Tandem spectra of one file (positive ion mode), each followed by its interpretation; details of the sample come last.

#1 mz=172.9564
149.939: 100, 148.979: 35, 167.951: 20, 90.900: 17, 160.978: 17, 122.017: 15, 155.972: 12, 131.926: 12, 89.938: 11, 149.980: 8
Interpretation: Likely inorganic or metal-containing ion. This scan alone may not settle the call. Eluted at 678 s.

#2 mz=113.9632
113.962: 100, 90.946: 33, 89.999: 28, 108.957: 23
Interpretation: Likely inorganic or metal-containing ion. This scan alone may not settle the call. Eluted at 688 s.

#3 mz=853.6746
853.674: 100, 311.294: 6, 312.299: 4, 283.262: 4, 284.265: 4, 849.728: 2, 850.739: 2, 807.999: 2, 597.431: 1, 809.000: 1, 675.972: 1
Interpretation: Composition C48H94NaO10+; not identified further. Another ion of the same compound would help confirm this. Eluted at 706 s.

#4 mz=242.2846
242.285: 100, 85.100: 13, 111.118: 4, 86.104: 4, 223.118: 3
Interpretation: Composition C16H36N+; not identified further. Eluted at 711 s.

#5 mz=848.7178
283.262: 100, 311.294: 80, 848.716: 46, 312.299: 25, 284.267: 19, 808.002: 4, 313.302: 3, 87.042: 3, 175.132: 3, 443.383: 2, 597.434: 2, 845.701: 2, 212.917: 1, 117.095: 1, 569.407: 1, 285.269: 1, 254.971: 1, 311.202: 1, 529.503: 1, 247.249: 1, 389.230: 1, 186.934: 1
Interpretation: Tentatively CCCCCCCCCCCCCCCCCC(=O)OCCOCCOCCOCCOCCOCCOCCOC(=O)CCCCCCCCCCCCCCC or a related isomer (C48H94O10, [M+NH4]+). Class: Glycerolipids. Eluted at 714 s.
Assigned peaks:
- 848.716 = C48H98NO10+ (precursor)
- 311.294 = C20H39O2+
- 283.262 = C18H35O2+
Chance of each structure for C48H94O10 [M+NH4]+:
- CCCCCCCCCCCCCCCCCC(=O)OCCOCCOCCOCCOCCOCCOCCOC(=O)CCCCCCCCCCCCCCC: 44%
- something else: 56%

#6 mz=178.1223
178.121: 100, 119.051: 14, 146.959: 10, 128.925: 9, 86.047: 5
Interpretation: Best ion formula, uncertain: C11H16NO+. Eluted at 732 s.

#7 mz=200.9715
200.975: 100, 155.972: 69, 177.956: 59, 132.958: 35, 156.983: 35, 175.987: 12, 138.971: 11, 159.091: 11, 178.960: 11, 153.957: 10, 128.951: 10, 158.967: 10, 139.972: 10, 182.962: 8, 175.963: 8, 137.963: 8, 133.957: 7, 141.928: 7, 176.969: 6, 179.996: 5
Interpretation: Likely inorganic or metal-containing ion. Eluted at 734 s.

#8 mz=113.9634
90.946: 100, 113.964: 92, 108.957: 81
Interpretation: Likely inorganic or metal-containing ion. Eluted at 755 s.

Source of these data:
Organism or sample type: Homo sapiens
Instrument: maXis
Material: feces (swab extract)
Extract: 90% ethanol
Data set: AMG 500 09202016
Tags: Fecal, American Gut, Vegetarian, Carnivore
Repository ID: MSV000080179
